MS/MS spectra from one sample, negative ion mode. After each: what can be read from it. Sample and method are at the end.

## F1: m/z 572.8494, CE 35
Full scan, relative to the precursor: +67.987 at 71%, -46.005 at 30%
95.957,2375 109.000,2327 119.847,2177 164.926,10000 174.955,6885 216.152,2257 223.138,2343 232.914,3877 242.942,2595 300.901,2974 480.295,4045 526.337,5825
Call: Reads as inorganic or metal-containing ion. Confidence 0.65. RT 8.3 min.

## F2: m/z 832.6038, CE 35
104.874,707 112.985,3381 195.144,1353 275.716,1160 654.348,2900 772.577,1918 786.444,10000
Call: Ion formula probably C45H87NO10P-. Some main peaks are unassigned, so the spectrum may be mixed. The spectrum may be mixed. RT 8.3 min.

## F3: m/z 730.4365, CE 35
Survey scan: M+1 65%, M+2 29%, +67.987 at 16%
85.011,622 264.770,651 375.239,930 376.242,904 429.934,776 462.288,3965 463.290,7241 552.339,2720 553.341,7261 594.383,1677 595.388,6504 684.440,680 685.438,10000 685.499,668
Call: Tentative formulas, best first: C37H64NO13- 0.22. RT 8.3 min.

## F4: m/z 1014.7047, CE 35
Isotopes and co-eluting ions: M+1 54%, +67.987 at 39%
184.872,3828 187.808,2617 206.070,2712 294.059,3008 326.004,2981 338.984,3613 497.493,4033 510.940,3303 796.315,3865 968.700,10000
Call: Mass differences fit CH2O2 to 968.700. Ion formula probably C59H101NO10P-. This scan alone may not settle the call. Confidence 0.72. RT 8.3 min.

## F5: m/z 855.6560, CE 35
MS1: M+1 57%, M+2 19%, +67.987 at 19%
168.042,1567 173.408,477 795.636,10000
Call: Mass differences fit C2H4O2 to 795.636. [M+HCOO]- of SM 42:3;O2, C47H91N2O6P. Confidence 0.98. RT 8.3 min.

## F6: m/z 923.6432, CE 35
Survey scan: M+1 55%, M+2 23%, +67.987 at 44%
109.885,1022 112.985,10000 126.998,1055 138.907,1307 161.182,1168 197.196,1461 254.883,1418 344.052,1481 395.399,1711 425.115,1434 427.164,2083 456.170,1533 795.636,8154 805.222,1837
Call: Ion formula probably C49H93N2NaO10P-. This ion alone may not settle the call. Confidence 0.81. RT 8.4 min.

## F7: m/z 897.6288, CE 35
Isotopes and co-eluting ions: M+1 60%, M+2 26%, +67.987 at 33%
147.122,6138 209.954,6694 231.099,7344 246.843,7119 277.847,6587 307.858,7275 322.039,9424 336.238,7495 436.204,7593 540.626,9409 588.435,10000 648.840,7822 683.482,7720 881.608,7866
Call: The ion is C47H91N2NaO10P-. This ion alone may not settle the call. RT 8.4 min.

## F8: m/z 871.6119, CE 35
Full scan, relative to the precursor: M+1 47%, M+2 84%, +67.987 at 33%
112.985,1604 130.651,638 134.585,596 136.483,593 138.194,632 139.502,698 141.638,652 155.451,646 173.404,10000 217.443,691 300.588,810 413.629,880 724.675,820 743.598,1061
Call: The ion is C45H89N2NaO10P-. This ion alone may not settle the call. Some main peaks are unassigned, so the spectrum may be mixed. RT 8.4 min.

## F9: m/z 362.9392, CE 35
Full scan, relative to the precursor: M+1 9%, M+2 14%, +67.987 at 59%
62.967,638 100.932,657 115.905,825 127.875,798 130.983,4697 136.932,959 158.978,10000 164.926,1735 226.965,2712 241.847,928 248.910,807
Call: Reads as inorganic or metal-containing ion. Confidence 0.80. RT 8.4 min.

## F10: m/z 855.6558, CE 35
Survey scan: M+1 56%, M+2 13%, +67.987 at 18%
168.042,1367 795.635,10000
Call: Mass differences fit C2H4O2 to 795.635. Ion formula probably C48H92N2O8P-. This scan alone may not settle the call. Confidence 0.83. RT 8.4 min.

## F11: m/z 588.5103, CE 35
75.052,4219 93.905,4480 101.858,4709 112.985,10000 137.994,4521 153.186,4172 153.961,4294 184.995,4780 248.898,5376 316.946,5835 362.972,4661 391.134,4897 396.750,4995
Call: Reads as inorganic or metal-containing ion. Confidence 0.65. The spectrum may be mixed. RT 8.4 min.

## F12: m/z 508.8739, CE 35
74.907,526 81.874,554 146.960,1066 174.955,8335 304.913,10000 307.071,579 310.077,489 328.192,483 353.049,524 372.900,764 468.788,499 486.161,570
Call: Reads as inorganic or metal-containing ion. Confidence 0.80. The spectrum may be mixed. RT 8.5 min.

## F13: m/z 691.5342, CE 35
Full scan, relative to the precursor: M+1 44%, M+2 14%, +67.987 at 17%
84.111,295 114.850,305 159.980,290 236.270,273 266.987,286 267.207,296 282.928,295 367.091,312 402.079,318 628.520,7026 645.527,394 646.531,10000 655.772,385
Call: Reads as inorganic or metal-containing ion. This scan alone may not settle the call. Confidence 0.78. RT 8.5 min.

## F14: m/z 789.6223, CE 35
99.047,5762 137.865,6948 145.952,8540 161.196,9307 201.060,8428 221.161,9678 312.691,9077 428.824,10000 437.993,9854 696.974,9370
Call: The ion is C48H85O8-. This scan alone may not settle the call. Some main peaks are unassigned, so the spectrum may be mixed. The spectrum may be mixed. RT 8.5 min.

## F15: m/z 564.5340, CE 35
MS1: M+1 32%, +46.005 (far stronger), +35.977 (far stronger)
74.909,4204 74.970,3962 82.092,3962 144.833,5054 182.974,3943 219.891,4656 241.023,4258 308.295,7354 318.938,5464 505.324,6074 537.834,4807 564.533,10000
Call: Reads as inorganic or metal-containing ion. Confidence 0.65. RT 8.5 min.

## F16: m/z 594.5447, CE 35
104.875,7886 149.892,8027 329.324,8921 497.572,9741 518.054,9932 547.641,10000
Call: Reads as inorganic or metal-containing ion. Confidence 0.65. The spectrum may be mixed. RT 8.5 min.

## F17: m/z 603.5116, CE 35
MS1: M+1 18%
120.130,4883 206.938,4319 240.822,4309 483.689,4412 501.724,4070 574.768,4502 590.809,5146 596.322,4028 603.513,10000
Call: Reads as inorganic or metal-containing ion. Confidence 0.65. RT 8.5 min.

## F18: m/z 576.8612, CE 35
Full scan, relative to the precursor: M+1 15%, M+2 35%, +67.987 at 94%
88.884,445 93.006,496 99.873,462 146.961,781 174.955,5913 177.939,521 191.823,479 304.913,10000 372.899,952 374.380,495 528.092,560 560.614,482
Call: Reads as inorganic or metal-containing ion. Confidence 0.80. RT 8.6 min.

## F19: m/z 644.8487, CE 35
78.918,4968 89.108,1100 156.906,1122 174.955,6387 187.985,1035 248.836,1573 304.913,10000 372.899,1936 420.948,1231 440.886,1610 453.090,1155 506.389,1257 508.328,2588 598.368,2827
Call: Reads as inorganic or metal-containing ion. Confidence 0.80. The spectrum may be mixed. RT 8.6 min.

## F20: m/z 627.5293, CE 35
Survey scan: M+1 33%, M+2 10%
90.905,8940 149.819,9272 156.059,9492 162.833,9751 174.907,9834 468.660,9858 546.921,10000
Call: Reads as inorganic or metal-containing ion. Confidence 0.65. RT 8.6 min.

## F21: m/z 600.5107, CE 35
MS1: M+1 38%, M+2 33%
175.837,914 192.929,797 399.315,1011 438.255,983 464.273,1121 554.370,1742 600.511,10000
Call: Ion formula probably C36H71ClNO3-. This ion alone may not settle the call. RT 8.6 min.

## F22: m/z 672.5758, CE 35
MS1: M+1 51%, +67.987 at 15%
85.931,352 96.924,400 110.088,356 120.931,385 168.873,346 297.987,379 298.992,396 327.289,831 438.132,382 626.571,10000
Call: Mass differences fit CH2O2 to 626.571. Ion formula probably C39H78NO7-. Confidence 0.75. RT 8.6 min.

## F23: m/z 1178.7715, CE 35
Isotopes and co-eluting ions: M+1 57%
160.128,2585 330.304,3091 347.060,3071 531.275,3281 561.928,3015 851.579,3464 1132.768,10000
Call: Mass differences fit CH2O2 to 1132.768. The ion is C61H112NO20-. Likely class: Sphingolipids. This scan alone may not settle the call. Confidence 0.97. RT 8.6 min.

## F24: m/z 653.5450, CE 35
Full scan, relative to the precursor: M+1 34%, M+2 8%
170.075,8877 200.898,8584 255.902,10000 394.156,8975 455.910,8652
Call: Reads as inorganic or metal-containing ion. Confidence 0.65. RT 8.6 min.

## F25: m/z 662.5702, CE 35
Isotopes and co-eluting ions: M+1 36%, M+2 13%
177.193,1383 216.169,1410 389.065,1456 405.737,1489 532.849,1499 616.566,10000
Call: Mass differences fit CH2O2 to 616.566. Ion formula probably C41H76NO5-. Confidence 0.64. RT 8.7 min.

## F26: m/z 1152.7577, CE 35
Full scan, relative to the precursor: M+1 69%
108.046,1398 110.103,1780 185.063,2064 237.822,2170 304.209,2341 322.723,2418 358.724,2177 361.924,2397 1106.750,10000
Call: Mass differences fit CH2O2 to 1106.750. The ion is C59H110NO20-. Likely class: Sphingolipids. This scan alone may not settle the call. Confidence 0.96. RT 8.7 min.

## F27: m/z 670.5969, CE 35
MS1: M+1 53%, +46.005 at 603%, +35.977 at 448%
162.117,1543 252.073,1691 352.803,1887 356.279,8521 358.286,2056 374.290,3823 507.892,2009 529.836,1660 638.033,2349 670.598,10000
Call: Ion formula probably C40H80NO6-. This scan alone may not settle the call. RT 8.7 min.

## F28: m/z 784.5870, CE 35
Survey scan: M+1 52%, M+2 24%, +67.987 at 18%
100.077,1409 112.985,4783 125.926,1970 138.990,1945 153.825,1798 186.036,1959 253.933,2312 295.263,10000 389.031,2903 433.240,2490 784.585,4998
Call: Fragments: 295.263 C19H35O2-, 100.077 C5H10NO-. Ion formula probably C44H83NO8P-. RT 8.7 min.

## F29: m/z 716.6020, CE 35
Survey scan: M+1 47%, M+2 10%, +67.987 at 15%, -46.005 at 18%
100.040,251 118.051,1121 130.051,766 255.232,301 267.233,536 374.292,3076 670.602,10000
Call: Peaks explained: 670.602 C40H80NO6-, 374.292 C20H40NO5-, 267.233 C17H31O2-, 130.051 C5H8NO3-, 118.051 C4H8NO3-. Ion formula probably C41H82NO8-. Confidence 0.54. RT 8.7 min.

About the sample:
Species: Homo sapiens
Instrument: Obitrap ID-X Tribrid
Study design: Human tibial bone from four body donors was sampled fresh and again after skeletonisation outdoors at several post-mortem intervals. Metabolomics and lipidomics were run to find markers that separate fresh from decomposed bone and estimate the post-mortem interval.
Decomposition stage: Skeletonised
Method: HILIC, negative ESI, metabolomics
Material: tibial bone
Time: 790 days post-mortem
Clinical group: deceased body donor
Dataset: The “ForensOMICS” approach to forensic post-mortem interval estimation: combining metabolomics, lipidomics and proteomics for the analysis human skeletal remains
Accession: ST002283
